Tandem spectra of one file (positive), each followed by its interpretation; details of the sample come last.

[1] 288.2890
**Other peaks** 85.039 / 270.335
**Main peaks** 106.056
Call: The ion is C17H38NO2+. Retention time: 7.1 min.

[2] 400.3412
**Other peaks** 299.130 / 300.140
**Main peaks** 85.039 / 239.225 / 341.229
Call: Best ion formula, uncertain: C23H46NO4+. Much of the strong signal is not assigned to this ion. Retention time: 7.2 min.

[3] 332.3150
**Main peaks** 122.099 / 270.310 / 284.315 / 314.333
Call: Best ion formula, uncertain: C19H42NO3+. This scan alone may not settle the call. Retention time: 7.2 min.

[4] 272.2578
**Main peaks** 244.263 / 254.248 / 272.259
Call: Likely formula C16H33NO2 ([M+H]+, ion C16H34NO2+). Retention time: 7.2 min.
Assigned peaks: m/z 272.259 precursor; m/z 254.248 C16H32NO+ loss of H2O; m/z 244.263 C15H34NO+ loss of CO

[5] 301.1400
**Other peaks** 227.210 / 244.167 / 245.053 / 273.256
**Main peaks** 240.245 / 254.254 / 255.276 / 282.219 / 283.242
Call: Best ion formula, uncertain: C16H22NaO4+. This scan alone may not settle the call. Retention time: 7.2 min.

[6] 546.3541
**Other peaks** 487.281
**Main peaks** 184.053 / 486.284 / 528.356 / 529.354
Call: The ion is C28H53NO7P+. This scan alone may not settle the call. Much of the strong signal is not assigned to this ion. Retention time: 7.3 min.

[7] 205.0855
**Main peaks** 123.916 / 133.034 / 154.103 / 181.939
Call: Best ion formula, uncertain: C12H13O3+. This scan alone may not settle the call. Retention time: 7.3 min.

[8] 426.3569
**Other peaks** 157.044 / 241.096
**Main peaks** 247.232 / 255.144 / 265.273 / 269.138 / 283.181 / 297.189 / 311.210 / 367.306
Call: Best ion formula, uncertain: C25H48NO4+. Retention time: 7.4 min.

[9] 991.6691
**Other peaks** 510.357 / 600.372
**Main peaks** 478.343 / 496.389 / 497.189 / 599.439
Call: The ion is C48H101N2O14P2+. This scan alone may not settle the call. Retention time: 7.4 min.
Assigned peaks: m/z 599.439 C29H64N2O8P+; m/z 478.343 C28H49NO3P+

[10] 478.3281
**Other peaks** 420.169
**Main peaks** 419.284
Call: The ion is C24H49NO6P+. This scan alone may not settle the call. Retention time: 7.4 min.

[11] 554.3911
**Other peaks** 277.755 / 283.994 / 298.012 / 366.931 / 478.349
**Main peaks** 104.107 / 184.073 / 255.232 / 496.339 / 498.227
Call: Best ion formula, uncertain: C26H57N3O7P+. This scan alone may not settle the call. Retention time: 7.4 min.
Assigned peaks: m/z 496.339 C24H51NO7P+ loss of C2H6N2; m/z 255.232 C16H31O2+; m/z 184.073 C5H15NO4P+; m/z 104.107 C5H14NO+

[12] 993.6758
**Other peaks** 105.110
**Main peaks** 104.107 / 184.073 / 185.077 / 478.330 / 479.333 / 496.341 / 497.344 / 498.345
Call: Best ion formula, uncertain: C48H101N2O14P2+. The selected precursor is its M+2 isotope peak. Retention time: 7.4 min.

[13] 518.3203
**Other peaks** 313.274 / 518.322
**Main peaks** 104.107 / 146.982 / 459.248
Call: Likely the lipid LPC 16:0 (C24H50NO7P, [M+Na]+). Retention time: 7.4 min.
Assigned peaks: m/z 518.322 precursor; m/z 459.248 C21H41NaO7P+ loss of C3H9N; m/z 313.274 C19H37O3+; m/z 146.982 C2H5NaO4P+; m/z 104.107 C5H14NO+

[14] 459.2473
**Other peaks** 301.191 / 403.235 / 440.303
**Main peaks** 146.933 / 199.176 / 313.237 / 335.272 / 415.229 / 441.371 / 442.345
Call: Best ion formula, uncertain: C21H41NaO7P+. This scan alone may not settle the call. Retention time: 7.6 min.

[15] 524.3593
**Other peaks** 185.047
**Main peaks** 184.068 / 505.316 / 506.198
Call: Best ion formula, uncertain: C26H53NO7P+. The selected precursor is its M+2 isotope peak. Retention time: 7.6 min.

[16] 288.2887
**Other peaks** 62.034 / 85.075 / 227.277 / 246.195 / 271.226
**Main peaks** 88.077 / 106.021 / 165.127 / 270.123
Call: Best ion formula, uncertain: C17H38NO2+. Retention time: 7.7 min.

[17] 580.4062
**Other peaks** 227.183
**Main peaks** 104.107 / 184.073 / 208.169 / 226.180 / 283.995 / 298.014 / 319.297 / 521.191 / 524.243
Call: Best ion formula, uncertain: C28H59N3O7P+. This scan alone may not settle the call. Retention time: 7.7 min.
Assigned peaks: m/z 319.297 C20H37N3+•; m/z 226.180 C13H24NO2+; m/z 208.169 C13H22NO+; m/z 184.073 C5H15NO4P+; m/z 104.107 C5H14NO+

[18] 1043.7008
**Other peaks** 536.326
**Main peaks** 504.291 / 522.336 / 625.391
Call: The ion is C52H105N2O14P2+. This scan alone may not settle the call. Much of the strong signal is not assigned to this ion. Retention time: 7.7 min.

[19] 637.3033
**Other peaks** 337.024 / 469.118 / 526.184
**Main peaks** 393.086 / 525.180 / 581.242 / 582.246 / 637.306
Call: Best ion formula, uncertain: C33H51O8P2+. Retention time: 7.8 min.
Assigned peaks: m/z 637.306 precursor; m/z 581.242 C29H43O8P2+ loss of C4H8; m/z 525.180 C25H35O8P2+; m/z 469.118 C21H27O8P2+; m/z 393.086 C15H23O8P2+; m/z 337.024 C11H15O8P2+
Ranked candidates for C33H50O8P2 [M+H]+: CC(C)(C)c1ccc(OP2(=O)OCC3(CO2)COP(=O)(Oc2ccc(C(C)(C)C)cc2C(C)(C)C)OC3)c(C(C)(C)C)c1 (0.47); other (0.53)

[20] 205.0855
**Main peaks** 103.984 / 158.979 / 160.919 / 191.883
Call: Best ion formula, uncertain: C12H13O3+. Retention time: 7.8 min.

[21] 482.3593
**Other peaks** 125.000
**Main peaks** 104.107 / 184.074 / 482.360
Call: Likely the lipid LPC O-16:0 (C24H52NO6P, [M+H]+). Retention time: 8.1 min.
Assigned peaks: m/z 482.360 precursor; m/z 184.074 C5H15NO4P+; m/z 125.000 C2H6O4P+; m/z 104.107 C5H14NO+

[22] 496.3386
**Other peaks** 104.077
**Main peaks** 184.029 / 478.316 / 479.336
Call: Best ion formula, uncertain: C24H51NO7P+. Much of the strong signal is not assigned to this ion. Retention time: 8.3 min.

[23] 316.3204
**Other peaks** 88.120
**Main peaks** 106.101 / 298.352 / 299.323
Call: The ion is C19H42NO2+. Retention time: 8.4 min.

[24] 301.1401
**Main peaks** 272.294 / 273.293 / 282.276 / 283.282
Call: The ion is C16H22NaO4+. This ion alone may not settle the call. Much of the strong signal is not assigned to this ion. Retention time: 8.5 min.

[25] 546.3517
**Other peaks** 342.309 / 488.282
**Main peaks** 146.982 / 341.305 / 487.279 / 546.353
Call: A weak lead: LPC 18:0, C26H54NO7P, [M+Na]+. Retention time: 8.6 min.
Assigned peaks: m/z 546.353 precursor; m/z 487.279 C23H45NaO7P+ loss of C3H9N; m/z 341.305 C21H41O3+; m/z 146.982 C2H5NaO4P+

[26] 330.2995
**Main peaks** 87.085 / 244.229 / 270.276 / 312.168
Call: Best ion formula, uncertain: C19H40NO3+. Much of the strong signal is not assigned to this ion. Retention time: 8.7 min.

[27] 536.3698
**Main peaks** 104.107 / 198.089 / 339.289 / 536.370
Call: Likely the lipid LPC 19:1 or its isomer PC O-19:1 (C27H54NO7P, [M+H]+). Retention time: 8.8 min.
Assigned peaks: m/z 536.370 precursor; m/z 339.289 C21H39O3+; m/z 198.089 C6H17NO4P+; m/z 104.107 C5H14NO+

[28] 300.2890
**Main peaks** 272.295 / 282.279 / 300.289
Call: Likely formula C18H37NO2 ([M+H]+, ion C18H38NO2+). Retention time: 8.9 min.
Assigned peaks: m/z 300.289 precursor; m/z 282.279 C18H36NO+ loss of H2O; m/z 272.295 C17H38NO+ loss of CO

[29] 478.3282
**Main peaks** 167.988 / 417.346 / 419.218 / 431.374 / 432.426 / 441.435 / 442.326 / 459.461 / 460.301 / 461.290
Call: Best ion formula, uncertain: C24H49NO6P+. This scan alone may not settle the call. Much of the strong signal is not assigned to this ion. Retention time: 9.0 min.

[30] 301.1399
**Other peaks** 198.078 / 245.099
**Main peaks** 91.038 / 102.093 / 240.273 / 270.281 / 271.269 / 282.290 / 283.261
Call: Best ion formula, uncertain: C16H22NaO4+. This scan alone may not settle the call. Much of the strong signal is not assigned to this ion. Retention time: 9.1 min.

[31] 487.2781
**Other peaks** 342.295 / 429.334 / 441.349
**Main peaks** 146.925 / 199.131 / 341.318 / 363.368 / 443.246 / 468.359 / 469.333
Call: Best ion formula, uncertain: C23H45NaO7P+. This scan alone may not settle the call. Retention time: 9.1 min.

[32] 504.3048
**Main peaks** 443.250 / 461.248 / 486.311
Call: The ion is C23H48NNaO7P+. This scan alone may not settle the call. Retention time: 9.3 min.

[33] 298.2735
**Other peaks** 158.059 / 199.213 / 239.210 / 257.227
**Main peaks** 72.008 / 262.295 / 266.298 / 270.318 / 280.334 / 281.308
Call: Best ion formula, uncertain: C18H36NO2+. Much of the strong signal is not assigned to this ion. Retention time: 9.6 min.

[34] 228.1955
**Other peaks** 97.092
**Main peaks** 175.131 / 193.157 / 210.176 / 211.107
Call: The ion is C13H26NO2+. This scan alone may not settle the call. Much of the strong signal is not assigned to this ion. Retention time: 9.7 min.

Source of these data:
Species: Homo sapiens
Study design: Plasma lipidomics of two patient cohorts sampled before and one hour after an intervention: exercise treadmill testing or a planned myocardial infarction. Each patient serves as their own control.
Method: LC-MS positive mode, Orbitrap Velos, CSH column
Material: plasma
Extract: modified Folch chloroform/methanol
Dataset: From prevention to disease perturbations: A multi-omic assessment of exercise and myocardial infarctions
